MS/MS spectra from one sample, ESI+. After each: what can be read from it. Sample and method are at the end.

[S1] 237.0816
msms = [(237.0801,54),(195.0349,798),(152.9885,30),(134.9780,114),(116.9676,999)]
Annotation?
Likely calcium adduct ion: CaC8H21O3S+. Estimated probability 0.93. It comes off at 1984 s.

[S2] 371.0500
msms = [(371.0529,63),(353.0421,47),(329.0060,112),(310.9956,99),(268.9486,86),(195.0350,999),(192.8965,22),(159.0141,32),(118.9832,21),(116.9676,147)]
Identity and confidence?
Likely metal adduct ion. A better scan would help confirm this. Estimated probability 0.71. It comes off at 1999 s.

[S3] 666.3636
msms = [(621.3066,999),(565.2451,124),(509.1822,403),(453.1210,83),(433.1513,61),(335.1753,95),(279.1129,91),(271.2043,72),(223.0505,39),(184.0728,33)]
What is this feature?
Mass differences fit C2H7N to 621.3066. Tentative formulas, best first: C29H57NNaO14+ 0.15. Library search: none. It comes off at 2011 s.

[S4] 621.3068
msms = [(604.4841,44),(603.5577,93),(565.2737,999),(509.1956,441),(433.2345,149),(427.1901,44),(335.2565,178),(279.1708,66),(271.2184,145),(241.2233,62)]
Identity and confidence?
Composition C33H51O7P2+; not identified further. A better scan would help confirm this. Much of the strong signal is not assigned to this ion. It comes off at 2013 s.

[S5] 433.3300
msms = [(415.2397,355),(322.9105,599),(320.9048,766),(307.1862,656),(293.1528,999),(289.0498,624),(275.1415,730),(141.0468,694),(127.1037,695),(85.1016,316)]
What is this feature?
Tentative composition C27H45O4+. A better scan would help confirm this. Much of the strong signal is not assigned to this ion. It comes off at 2026 s.

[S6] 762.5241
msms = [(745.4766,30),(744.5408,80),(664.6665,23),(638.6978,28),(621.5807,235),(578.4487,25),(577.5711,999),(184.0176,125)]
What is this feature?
Likely formula C40H76NO10P ([M+H]+, ion C40H77NO10P+). A better scan would help confirm this. Estimated probability 0.88. It comes off at 2044 s.

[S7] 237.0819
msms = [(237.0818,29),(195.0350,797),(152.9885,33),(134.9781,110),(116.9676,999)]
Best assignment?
Likely calcium adduct ion: CaC8H21O3S+. Estimated probability 0.93. It comes off at 2052 s.

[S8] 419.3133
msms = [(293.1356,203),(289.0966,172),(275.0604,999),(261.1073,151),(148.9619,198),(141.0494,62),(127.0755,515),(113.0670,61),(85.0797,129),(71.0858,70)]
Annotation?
Composition C26H43O4+; not identified further. A better scan would help confirm this. Much of the strong signal is not assigned to this ion. It comes off at 2059 s.

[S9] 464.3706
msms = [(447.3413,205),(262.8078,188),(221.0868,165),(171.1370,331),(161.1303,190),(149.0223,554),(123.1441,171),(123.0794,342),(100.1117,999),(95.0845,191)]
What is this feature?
Small ions: 100.1117 C6H14N+, 95.0845 C7H11+. Formula: undetermined. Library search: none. It comes off at 2067 s.

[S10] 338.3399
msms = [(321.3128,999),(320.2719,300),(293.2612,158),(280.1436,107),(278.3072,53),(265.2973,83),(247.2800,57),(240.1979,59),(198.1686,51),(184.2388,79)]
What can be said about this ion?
Tentative composition C22H44NO+. Estimated probability 0.87. It comes off at 2073 s.
Annotated peaks: m/z 321.3128 C22H41O+ loss of NH3

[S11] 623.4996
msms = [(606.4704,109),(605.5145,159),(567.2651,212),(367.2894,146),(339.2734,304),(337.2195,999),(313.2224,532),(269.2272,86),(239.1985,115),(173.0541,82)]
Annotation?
Composition C41H67O4+; not identified further. A better scan would help confirm this. It comes off at 2078 s.

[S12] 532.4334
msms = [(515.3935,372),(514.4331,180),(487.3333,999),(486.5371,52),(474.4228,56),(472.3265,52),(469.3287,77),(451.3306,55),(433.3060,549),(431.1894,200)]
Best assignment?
Tentative composition C33H58NO4+. A better scan would help confirm this. Much of the strong signal is not assigned to this ion. It comes off at 2080 s.

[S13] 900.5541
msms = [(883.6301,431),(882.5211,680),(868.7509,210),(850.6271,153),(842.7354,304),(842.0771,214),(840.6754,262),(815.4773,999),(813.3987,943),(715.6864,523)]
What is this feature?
Tentative composition C47H83NO13P+. This ion alone may not settle the call. Much of the strong signal is not assigned to this ion. It comes off at 2083 s.

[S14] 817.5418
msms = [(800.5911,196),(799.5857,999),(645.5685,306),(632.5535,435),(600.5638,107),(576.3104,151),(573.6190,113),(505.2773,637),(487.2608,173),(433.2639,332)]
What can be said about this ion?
Tentative composition C48H73N4O7+. This ion alone may not settle the call. It comes off at 2086 s.

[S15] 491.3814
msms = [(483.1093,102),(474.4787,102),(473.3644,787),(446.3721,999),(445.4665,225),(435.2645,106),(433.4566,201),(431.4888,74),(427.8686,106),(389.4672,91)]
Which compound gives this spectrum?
Tentative composition C29H51N2O4+. It comes off at 2108 s.

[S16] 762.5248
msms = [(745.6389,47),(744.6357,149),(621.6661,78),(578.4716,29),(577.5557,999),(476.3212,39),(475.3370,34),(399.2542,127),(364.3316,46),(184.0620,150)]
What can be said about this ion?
Probably PS 34:1, C40H76NO10P, as [M+H]+. A better scan would help confirm this. Estimated probability 0.76. It comes off at 2111 s.
Annotated peaks: m/z 399.2542 C28H33NO+• | m/z 577.5557 C38H73O3+

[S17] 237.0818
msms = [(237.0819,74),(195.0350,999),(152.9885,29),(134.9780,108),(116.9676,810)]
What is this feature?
Likely calcium adduct ion: CaC8H21O3S+. Estimated probability 0.93. It comes off at 2115 s.

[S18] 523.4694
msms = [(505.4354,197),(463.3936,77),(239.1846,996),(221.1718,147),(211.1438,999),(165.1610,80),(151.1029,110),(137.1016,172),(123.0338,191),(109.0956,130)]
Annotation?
Composition C33H63O4+; not identified further. A better scan would help confirm this. It comes off at 2121 s.

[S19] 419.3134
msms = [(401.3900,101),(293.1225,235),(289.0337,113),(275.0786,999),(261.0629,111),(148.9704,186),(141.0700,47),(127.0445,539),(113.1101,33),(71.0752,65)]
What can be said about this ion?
Composition C26H43O4+; not identified further. A better scan would help confirm this. Much of the strong signal is not assigned to this ion. It comes off at 2127 s.

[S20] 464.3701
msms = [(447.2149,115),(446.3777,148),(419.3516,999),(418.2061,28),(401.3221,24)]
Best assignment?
Tentative composition C28H50NO4+. A better scan would help confirm this. Estimated probability 0.74. It comes off at 2138 s.
Annotated peaks: m/z 419.3516 C27H47O3+ loss of CH3NO

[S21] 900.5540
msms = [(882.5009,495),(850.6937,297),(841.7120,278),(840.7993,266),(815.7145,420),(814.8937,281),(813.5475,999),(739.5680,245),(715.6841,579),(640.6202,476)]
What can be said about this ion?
Tentative composition C47H83NO13P+. This ion alone may not settle the call. Much of the strong signal is not assigned to this ion. It comes off at 2141 s.

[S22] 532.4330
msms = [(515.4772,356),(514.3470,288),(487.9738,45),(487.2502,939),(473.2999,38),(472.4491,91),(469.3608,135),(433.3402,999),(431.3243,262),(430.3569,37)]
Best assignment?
Tentative composition C33H58NO4+. Much of the strong signal is not assigned to this ion. It comes off at 2144 s.

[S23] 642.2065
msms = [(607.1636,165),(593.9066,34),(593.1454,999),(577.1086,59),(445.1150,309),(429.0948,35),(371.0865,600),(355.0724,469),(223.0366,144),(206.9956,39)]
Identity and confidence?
Likely siloxane background ion. A better scan would help confirm this. Estimated probability 0.93. It comes off at 2145 s.

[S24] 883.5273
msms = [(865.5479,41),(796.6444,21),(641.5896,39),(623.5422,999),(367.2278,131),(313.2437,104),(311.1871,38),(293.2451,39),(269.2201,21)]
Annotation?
Composition C47H80O13P+; not identified further. A better scan would help confirm this. It comes off at 2149 s.

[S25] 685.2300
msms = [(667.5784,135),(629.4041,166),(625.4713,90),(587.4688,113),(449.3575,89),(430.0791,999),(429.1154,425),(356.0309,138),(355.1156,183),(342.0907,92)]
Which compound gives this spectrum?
Likely siloxane background ion. A better scan would help confirm this. Estimated probability 0.93. It comes off at 2150 s.

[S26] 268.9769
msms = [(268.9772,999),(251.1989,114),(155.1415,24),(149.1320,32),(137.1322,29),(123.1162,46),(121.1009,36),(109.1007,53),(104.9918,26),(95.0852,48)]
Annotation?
Formula: undetermined. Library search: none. It comes off at 2161 s.

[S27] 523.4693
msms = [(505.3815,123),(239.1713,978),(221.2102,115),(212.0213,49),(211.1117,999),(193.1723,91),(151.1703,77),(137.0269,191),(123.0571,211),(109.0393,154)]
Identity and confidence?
Composition C33H63O4+; not identified further. A better scan would help confirm this. It comes off at 2182 s.

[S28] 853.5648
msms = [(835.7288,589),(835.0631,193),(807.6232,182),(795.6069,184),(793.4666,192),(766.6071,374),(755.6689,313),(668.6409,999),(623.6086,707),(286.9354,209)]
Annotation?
Tentative composition C46H82N2O10P+. This ion alone may not settle the call. Much of the strong signal is not assigned to this ion. It comes off at 2183 s.

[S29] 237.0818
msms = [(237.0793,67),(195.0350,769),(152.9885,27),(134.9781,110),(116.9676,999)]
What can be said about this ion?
Likely calcium adduct ion: CaC8H21O3S+. Estimated probability 0.93. It comes off at 2183 s.

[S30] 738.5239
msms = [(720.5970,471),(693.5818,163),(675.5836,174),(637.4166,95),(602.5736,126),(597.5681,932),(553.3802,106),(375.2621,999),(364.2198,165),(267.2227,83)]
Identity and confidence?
Tentative composition C38H77NO10P+. A better scan would help confirm this. It comes off at 2189 s.

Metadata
Source: Mus musculus
Instrument: LTQ Orbitrap Velos
Time: 7 days
Method: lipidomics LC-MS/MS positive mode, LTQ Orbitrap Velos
Material: lung
Study: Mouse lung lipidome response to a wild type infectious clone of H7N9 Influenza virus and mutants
Keywords: omics, lipidomics, H7N9
Repository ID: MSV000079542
